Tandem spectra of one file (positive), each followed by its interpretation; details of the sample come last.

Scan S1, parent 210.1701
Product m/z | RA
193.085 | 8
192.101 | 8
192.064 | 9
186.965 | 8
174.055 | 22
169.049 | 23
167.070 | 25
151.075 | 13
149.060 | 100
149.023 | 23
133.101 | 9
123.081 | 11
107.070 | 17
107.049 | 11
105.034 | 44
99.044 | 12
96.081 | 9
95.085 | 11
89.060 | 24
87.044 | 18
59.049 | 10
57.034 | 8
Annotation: Tentative composition C9H24NO4+. The call may need more than this one scan. Some main peaks are unassigned, so the spectrum may be mixed. Retention 0.7 min.

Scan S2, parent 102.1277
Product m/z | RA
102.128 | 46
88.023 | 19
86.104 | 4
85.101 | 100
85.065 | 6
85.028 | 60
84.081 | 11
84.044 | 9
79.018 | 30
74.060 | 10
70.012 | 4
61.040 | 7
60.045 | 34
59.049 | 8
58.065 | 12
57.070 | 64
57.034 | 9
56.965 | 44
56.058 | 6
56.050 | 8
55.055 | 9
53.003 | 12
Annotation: Tentative composition C6H16N+. Retention 0.7 min.

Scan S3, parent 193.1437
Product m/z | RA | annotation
170.973 | 4 | 
169.973 | 5 | 
161.060 | 18 | 
135.081 | 8 | 
135.044 | 9 | 
133.101 | 5 | 
133.065 | 10 | 
117.091 | 6 | C6H13O2+ (loss of C3H8O2)
111.968 | 4 | 
105.070 | 7 | C8H9+ (loss of CH12O4)
91.054 | 13 | C7H7+ (loss of C2H14O4)
87.044 | 4 | C4H7O2+ (loss of C5H14O2)
76.039 | 9 | 
59.049 | 100 | C3H7O+ (loss of C6H14O3)
57.034 | 7 | C3H5O+ (loss of C6H16O3)
Annotation: C9H21O4+; most likely C9H20O4 as [M+H]+. No structure assigned. Likely class: Organooxygen compounds. Retention 2.0 min.
Ranked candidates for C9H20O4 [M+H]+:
  38% 2-[2-(2-hydroxypropoxy)propoxy]propan-1-ol, CC(O)COC(C)COC(C)CO
  4% 1-[1-(2-methoxyethoxy)propan-2-yloxy]propan-2-ol, COCCOCC(C)OCC(C)O
  4% 2-[2-(3-hydroxypropoxy)propoxy]propan-1-ol, CC(CO)OCC(C)OCCCO
  54% none of these

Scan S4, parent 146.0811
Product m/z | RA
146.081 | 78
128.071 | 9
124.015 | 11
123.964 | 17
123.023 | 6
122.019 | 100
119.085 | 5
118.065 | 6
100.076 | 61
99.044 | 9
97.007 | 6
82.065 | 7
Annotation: C6H12NO3+; most likely C6H11NO3 as [M+H]+. No structure assigned. Retention 2.3 min.

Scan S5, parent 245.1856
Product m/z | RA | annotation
245.186 | 10 | precursor
211.133 | 8 | 
209.117 | 4 | 
169.122 | 4 | C10H17O2+ (loss of C2H8N2O)
153.091 | 6 | C9H13O2+ (loss of C3H12N2O)
132.102 | 5 | C6H14NO2+ (loss of C6H11NO)
130.050 | 5 | C5H8NO3+ (loss of C7H17N)
99.044 | 7 | C5H7O2+ (loss of C7H18N2O)
95.049 | 5 | C6H7O+ (loss of C6H18N2O2)
86.096 | 100 | C5H12N+ (loss of C7H13NO3)
81.070 | 5 | C6H9+ (loss of C6H16N2O3)
Annotation: Tentatively Leucylleucine, CC(C)CC(N)C(=O)NC(CC(C)C)C(=O)O or a related isomer (C12H24N2O3, [M+H]+). Likely class: Carboxylic acids and derivatives. Retention 2.4 min.
Ranked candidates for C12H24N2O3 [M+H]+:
  8% H-Leu-Ile-OH, CCC(C)C(NC(=O)C(N)CC(C)C)C(=O)O
  7% Leucylleucine, CC(C)CC(N)C(=O)NC(CC(C)C)C(=O)O
  85% none of these

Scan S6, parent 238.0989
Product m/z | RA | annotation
238.099 | 100 | precursor
221.117 | 5 | 
220.088 | 41 | C13H15ClN+ (loss of H2O)
207.057 | 44 | C12H12ClO+ (loss of CH5N)
193.049 | 7 | 
179.106 | 6 | 
179.062 | 34 | C11H12Cl+ (loss of C2H5NO)
163.075 | 6 | 
163.030 | 8 | C10H8Cl+ (loss of C3H9NO)
133.086 | 17 | 
125.015 | 38 | C7H6Cl+ (loss of C6H11NO)
109.065 | 7 | C7H9O+ (loss of C6H8ClN)
105.034 | 8 | C7H5O+ (loss of C6H12ClN)
103.075 | 7 | 
99.044 | 7 | 
95.085 | 5 | C7H11+ (loss of C6H6ClNO)
95.049 | 6 | C6H7O+ (loss of C7H10ClN)
89.060 | 34 | 
87.044 | 6 | 
81.070 | 5 | C6H9+ (loss of C7H8ClNO)
67.054 | 5 | C5H7+ (loss of C8H10ClNO)
59.049 | 24 | C3H7O+ (loss of C10H10ClN)
Annotation: Likely Ketamine, CNC1(c2ccccc2Cl)CCCCC1=O or a close isomer (C13H16ClNO, [M+H]+). Likely class: Benzene and substituted derivatives. Retention 2.7 min.
Ranked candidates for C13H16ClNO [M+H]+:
  44% Ketamine, CNC1(c2ccccc2Cl)CCCCC1=O
  6% 1-(2-chlorophenyl)-2-methyliminocyclohexan-1-ol, CN=C1CCCCC1(O)c1ccccc1Cl
  4% 1-(2-Chloro-N-methylbenzimidoyl)cyclopentanol, CN=C(c1ccccc1Cl)C1(O)CCCC1
  46% none of these

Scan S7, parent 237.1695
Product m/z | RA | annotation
220.087 | 4 | 
219.137 | 6 | 
219.101 | 10 | 
219.066 | 7 | 
207.057 | 4 | 
191.106 | 5 | 
177.091 | 5 | 
149.096 | 4 | C10H13O+ (loss of CH12O4)
121.065 | 5 | C8H9O+ (loss of C3H16O4)
117.091 | 9 | C6H13O2+ (loss of C5H12O3)
109.065 | 7 | C7H9O+ (loss of C4H16O4)
103.075 | 36 | C5H11O2+ (loss of C6H14O3)
99.044 | 12 | C5H7O2+ (loss of C6H18O3)
87.044 | 7 | C4H7O2+ (loss of C7H18O3)
81.070 | 5 | C6H9+ (loss of C5H16O5)
59.049 | 100 | C3H7O+ (loss of C8H18O4)
57.034 | 4 | C3H5O+ (loss of C8H20O4)
Annotation: Tentative composition C11H25O5+. The call may need more than this one scan. Retention 2.8 min.

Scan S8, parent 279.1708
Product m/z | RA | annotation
279.168 | 12 | precursor
237.091 | 5 | 
225.091 | 7 | 
211.075 | 5 | 
166.086 | 6 | C9H12NO2+ (loss of C6H11NO)
149.023 | 8 | C8H5O3+ (loss of C7H18N2)
121.084 | 5 | 
120.081 | 100 | C8H10N+ (loss of C7H13NO3)
86.096 | 50 | C5H12N+ (loss of C10H11NO3)
Annotation: Tentatively H-Phe-Leu-OH, CC(C)CC(NC(=O)C(N)Cc1ccccc1)C(=O)O or a related isomer (C15H22N2O3, [M+H]+). Likely class: Carboxylic acids and derivatives. Retention 2.9 min.

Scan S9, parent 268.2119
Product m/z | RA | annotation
252.189 | 6 | 
251.185 | 87 | C12H27O5+ (loss of NH3)
245.047 | 10 | 
233.153 | 9 | 
209.117 | 5 | 
195.123 | 21 | C8H19O5+ (piece *OCCOCCOCCOCCO)
177.112 | 12 | 
145.122 | 21 | C8H17O2+ (piece *CCOCCOCCCC)
133.086 | 37 | C6H13O3+ (piece *CCOCCOCCO)
123.081 | 5 | C8H11O+ (loss of C4H19NO4)
107.085 | 6 | C8H11+ (loss of C4H19NO5)
107.070 | 6 | C4H11O3+ (piece *OCCOCCO)
101.096 | 18 | C6H13O+ (piece *CCOCCCC)
99.044 | 8 | C5H7O2+ (loss of C7H23NO3)
95.086 | 6 | C7H11+ (loss of C5H19NO5)
93.070 | 5 | C7H9+ (loss of C5H21NO5)
89.060 | 100 | C4H9O2+ (piece *CCOCCO)
85.065 | 5 | C5H9O+ (loss of C7H21NO4)
83.085 | 6 | C6H11+ (loss of C6H19NO5)
81.070 | 6 | C6H9+ (loss of C6H21NO5)
57.070 | 11 | C4H9+ (piece *CCCC)
55.055 | 9 | C4H7+
Annotation: [M+NH4]+ of C12H26O5, probably Tetraethyleneglycol monobutyl ether, CCCCOCCOCCOCCOCCO. Likely class: Organooxygen compounds. Retention 3.7 min.
Ranked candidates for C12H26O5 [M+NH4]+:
  87% Tetraethyleneglycol monobutyl ether, CCCCOCCOCCOCCOCCO
  13% none of these

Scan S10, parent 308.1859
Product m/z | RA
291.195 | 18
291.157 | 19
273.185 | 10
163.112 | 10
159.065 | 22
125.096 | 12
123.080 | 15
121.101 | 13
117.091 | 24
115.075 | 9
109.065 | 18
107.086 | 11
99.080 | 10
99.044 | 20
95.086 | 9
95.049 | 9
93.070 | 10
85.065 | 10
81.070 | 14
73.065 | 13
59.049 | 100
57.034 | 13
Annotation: Formula candidates: C17H26NO4+, score 0.81. Under C17H26NO4+: fragments: 163.112 C11H15O+, 159.065 C7H11O4+, 125.096 C8H13O+, 123.080 C8H11O+, 121.101 C9H13+, 117.091 C6H13O2+, 115.075 C6H11O2+, 109.065 C7H9O+, 107.086 C8H11+, 99.080 C6H11O+, 99.044 C5H7O2+, 95.086 C7H11+, 95.049 C6H7O+, 93.070 C7H9+, 85.065 C5H9O+, 81.070 C6H9+, 73.065 C4H9O+, 59.049 C3H7O+, 57.034 C3H5O+. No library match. Retention 3.8 min.

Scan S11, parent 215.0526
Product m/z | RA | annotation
215.052 | 100 | precursor
199.053 | 6 | 
198.050 | 83 | C13H10S+•
161.132 | 3 | 
151.075 | 6 | 
123.080 | 5 | 
109.101 | 3 | 
95.086 | 10 | 
81.070 | 5 | 
Annotation: Tentative composition C13H11OS+. Retention 4.4 min.
Ranked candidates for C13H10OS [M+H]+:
  43% 9H-thioxanthene 10-oxide, O=S1c2ccccc2Cc2ccccc21
  57% none of these

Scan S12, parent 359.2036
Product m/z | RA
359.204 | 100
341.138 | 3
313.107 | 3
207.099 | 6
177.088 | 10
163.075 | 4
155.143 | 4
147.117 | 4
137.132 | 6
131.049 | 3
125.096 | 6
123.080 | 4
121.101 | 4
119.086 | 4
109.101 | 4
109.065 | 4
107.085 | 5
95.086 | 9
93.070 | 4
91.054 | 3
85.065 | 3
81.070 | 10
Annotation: Fragments with one fitting formula: 155.143 C10H19O+, 147.117 C11H15+, 137.132 C10H17+, 125.096 C8H13O+, 123.080 C8H11O+, 121.101 C9H13+, 119.086 C9H11+, 109.101 C8H13+, 109.065 C7H9O+, 107.085 C8H11+, 95.086 C7H11+, 93.070 C7H9+, 91.054 C7H7+, 85.065 C5H9O+, 81.070 C6H9+. Commonly read as 91.054 (benzyl or tropylium), though other structures fit. Formula candidates: C16H32NaO7+, score 0.11. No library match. Retention 4.6 min.

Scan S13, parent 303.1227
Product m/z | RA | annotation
303.120 | 9 | precursor
271.096 | 11 | C16H15O4+ (loss of CH4O)
262.113 | 23 | 
261.110 | 88 | 
243.101 | 8 | C15H15O3+ (loss of C2H4O2)
211.076 | 7 | C14H11O2+ (loss of C3H8O3)
183.080 | 5 | C13H11O+ (loss of C4H8O4)
151.075 | 6 | C9H11O2+ (loss of C8H8O3)
138.063 | 4 | 
137.060 | 100 | C8H9O2+ (loss of C9H10O3)
113.060 | 62 | C6H9O2+ (loss of C11H10O3)
91.054 | 4 | C7H7+
Annotation: C17H19O5+; most likely C17H18O5 as [M+H]+. No structure assigned. Retention 4.6 min.

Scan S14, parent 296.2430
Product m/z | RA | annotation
291.111 | 22 | 
282.162 | 13 | 
279.217 | 60 | C14H31O5+ (loss of NH3)
277.216 | 11 | 
273.101 | 51 | 
251.180 | 22 | 
245.070 | 13 | 
237.091 | 12 | 
236.156 | 12 | 
227.059 | 11 | 
195.122 | 27 | C8H19O5+ (loss of C6H15N)
145.101 | 47 | C11H13+ (loss of C3H21NO5)
133.086 | 31 | C6H13O3+ (loss of C8H21NO2)
125.096 | 10 | C8H13O+ (loss of C6H21NO4)
121.101 | 13 | C9H13+ (loss of C5H21NO5)
107.086 | 15 | C8H11+ (loss of C6H23NO5)
95.086 | 17 | C7H11+
93.070 | 14 | C7H9+
89.060 | 100 | C4H9O2+
85.101 | 37 | C6H13+
81.070 | 14 | C6H9+
69.070 | 12 | C5H9+
Annotation: Tentative composition C14H34NO5+. Retention 4.8 min.

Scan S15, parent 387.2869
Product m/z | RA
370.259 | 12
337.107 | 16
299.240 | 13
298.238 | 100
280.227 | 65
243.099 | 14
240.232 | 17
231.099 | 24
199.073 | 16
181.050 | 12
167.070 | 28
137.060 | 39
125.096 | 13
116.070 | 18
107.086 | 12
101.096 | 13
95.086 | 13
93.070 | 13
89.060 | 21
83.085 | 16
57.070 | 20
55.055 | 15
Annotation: Mass differences fit NH3 to 370.259. Fragments with one fitting formula: 125.096 C8H13O+, 116.070 C5H10NO2+, 107.086 C8H11+, 101.096 C6H13O+, 95.086 C7H11+, 93.070 C7H9+, 89.060 C4H9O2+, 83.085 C6H11+, 57.070 C4H9+, 55.055 C4H7+. Commonly read as 89.060 (polyethylene glycol unit), though other structures fit. No confident formula. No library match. Retention 5.0 min.

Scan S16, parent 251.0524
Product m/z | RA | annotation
251.052 | 61 | precursor
235.053 | 10 | 
234.050 | 100 | C10H11NaO5+•
209.096 | 12 | 
131.049 | 7 | C9H7O+ (loss of CH5NaO5)
121.065 | 4 | C8H9O+ (loss of C2H3NaO5)
Annotation: Tentative composition C10H12NaO6+. Retention 5.0 min.

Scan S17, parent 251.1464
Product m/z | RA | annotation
251.146 | 100 | precursor
233.155 | 3 | 
233.136 | 6 | C15H21S+ (loss of H2O)
223.112 | 8 | 
209.097 | 3 | 
206.107 | 3 | 
205.104 | 35 | C13H17S+ (loss of C2H6O)
204.097 | 11 | C13H16S+•
200.156 | 27 | C15H20+•
191.089 | 23 | C12H15S+ (loss of C3H8O)
179.089 | 17 | C11H15S+ (loss of C4H8O)
177.073 | 15 | C11H13S+ (loss of C4H10O)
171.117 | 3 | C13H15+ (loss of C2H8OS)
164.065 | 6 | C10H12S+•
163.057 | 17 | C10H11S+ (loss of C5H12O)
109.101 | 3 | C8H13+ (loss of C7H10OS)
98.984 | 13 | 
95.085 | 5 | C7H11+ (loss of C8H12OS)
93.070 | 3 | C7H9+ (loss of C8H14OS)
81.070 | 4 | C6H9+ (loss of C9H14OS)
73.065 | 3 | C4H9O+ (loss of C11H14S)
59.049 | 3 | C3H7O+ (loss of C12H16S)
Annotation: Tentative composition C15H23OS+. Retention 5.4 min.

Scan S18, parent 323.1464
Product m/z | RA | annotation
323.147 | 100 | precursor
305.211 | 5 | 
305.175 | 3 | 
287.201 | 4 | 
251.125 | 13 | C12H20NaO4+ (loss of C3H4O2)
153.091 | 2 | C9H13O2+ (loss of C6H11NaO4)
151.112 | 2 | C10H15O+ (loss of C5H9NaO5)
140.038 | 7 | 
135.117 | 2 | C10H15+ (loss of C5H9NaO6)
133.101 | 3 | C10H13+ (loss of C5H11NaO6)
121.101 | 3 | C9H13+
119.085 | 3 | C9H11+
109.101 | 4 | C8H13+
109.065 | 2 | C7H9O+
107.085 | 3 | C8H11+
99.081 | 3 | C6H11O+
95.085 | 6 | C7H11+
93.070 | 4 | C7H9+
81.070 | 4 | C6H9+
71.085 | 2 | C5H11+
69.070 | 2 | C5H9+
57.070 | 2 | C4H9+
Annotation: Tentative composition C15H24NaO6+. Retention 5.5 min.

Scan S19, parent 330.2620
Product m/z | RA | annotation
295.226 | 21 | C18H31O3+ (loss of H2O + NH3)
277.216 | 54 | C18H29O2+ (loss of 2 H2O + NH3)
189.112 | 100 | C9H17O4+ (loss of C9H19N)
161.132 | 11 | C12H17+ (loss of C6H19NO4)
151.111 | 12 | C10H15O+ (loss of C8H21NO3)
133.101 | 14 | C10H13+ (loss of C8H23NO4)
125.096 | 57 | C8H13O+
121.101 | 14 | C9H13+
119.086 | 11 | C9H11+
109.101 | 18 | C8H13+
107.085 | 19 | C8H11+
99.080 | 20 | C6H11O+
98.984 | 46 | 
97.101 | 38 | C7H13+
95.086 | 20 | C7H11+
93.070 | 17 | C7H9+
83.085 | 17 | C6H11+
81.070 | 22 | C6H9+
71.086 | 17 | C5H11+
69.070 | 12 | C5H9+
67.054 | 13 | C5H7+
55.055 | 14 | C4H7+
Annotation: Tentative composition C18H36NO4+. This scan alone may not settle the call. Retention 5.6 min.

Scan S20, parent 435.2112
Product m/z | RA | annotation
435.213 | 100 | precursor
335.123 | 29 | C12H25NaO7P+ (loss of C6H12O)
265.081 | 5 | C8H19NaO6P+ (loss of C10H18O2)
235.034 | 15 | C6H13NaO6P+
217.024 | 3 | C6H11NaO5P+
164.992 | 5 | C2H7NaO5P+
155.068 | 27 | C6H12NaO3+
146.982 | 25 | C2H5NaO4P+
135.117 | 3 | C10H15+
133.101 | 5 | C10H13+
125.096 | 6 | C8H13O+
123.080 | 4 | C8H11O+
121.101 | 5 | C9H13+
119.086 | 4 | C9H11+
109.101 | 8 | C8H13+
109.065 | 4 | C7H9O+
107.086 | 8 | C8H11+
95.086 | 7 | C7H11+
93.070 | 6 | C7H9+
89.060 | 5 | C4H9O2+
85.065 | 4 | C5H9O+
81.070 | 9 | C6H9+
Annotation: Tentatively bis(2-butoxyethyl) 2-(4-oxobutoxy)ethyl phosphate, CCCCOCCOP(=O)(OCCOCCCC)OCCOCCCC=O or a related isomer (C18H37O8P, [M+Na]+). Likely class: Organic phosphoric acids and derivatives. Retention 5.6 min.
Ranked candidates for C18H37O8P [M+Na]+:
  43% bis(2-butoxyethyl) 2-(4-oxobutoxy)ethyl phosphate, CCCCOCCOP(=O)(OCCOCCCC)OCCOCCCC=O
  57% none of these

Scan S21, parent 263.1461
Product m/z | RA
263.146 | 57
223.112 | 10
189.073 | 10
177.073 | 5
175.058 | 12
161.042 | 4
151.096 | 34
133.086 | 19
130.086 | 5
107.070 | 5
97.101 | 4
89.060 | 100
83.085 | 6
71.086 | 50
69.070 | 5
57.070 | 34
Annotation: Ion formula C16H23OS+; adduct and structure open. This scan alone may not settle the call. Retention 5.6 min.

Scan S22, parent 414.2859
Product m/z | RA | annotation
397.261 | 18 | 
370.368 | 10 | 
342.373 | 14 | 
326.377 | 8 | 
326.269 | 21 | C19H36NO3+ (loss of C3H4O3)
324.362 | 26 | 
324.170 | 28 | 
299.194 | 11 | 
298.191 | 100 | 
189.112 | 12 | C9H17O4+
184.206 | 7 | C12H26N+
133.086 | 11 | 
132.044 | 14 | C8H6NO+
125.096 | 19 | C8H13O+
119.085 | 85 | C9H11+
106.065 | 58 | C7H8N+
97.101 | 14 | C7H13+
89.060 | 27 | 
74.096 | 41 | C4H12N+
71.086 | 9 | C5H11+
58.065 | 15 | C3H8N+
57.070 | 11 | C4H9+
Annotation: Tentative composition C22H40NO6+. This scan alone may not settle the call. Retention 5.7 min.

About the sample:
Source given for the study: built environment
MS platform: Q Exactive
Preparation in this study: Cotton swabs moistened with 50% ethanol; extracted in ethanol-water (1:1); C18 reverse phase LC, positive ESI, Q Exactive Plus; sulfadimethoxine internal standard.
Method: C18 positive ESI Q Exactive Plus
Setting: research building
Surface location: floor_by_exit
Extract: 50% ethanol
Material: cloth surface swab
Data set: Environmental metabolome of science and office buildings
Tags: built environment
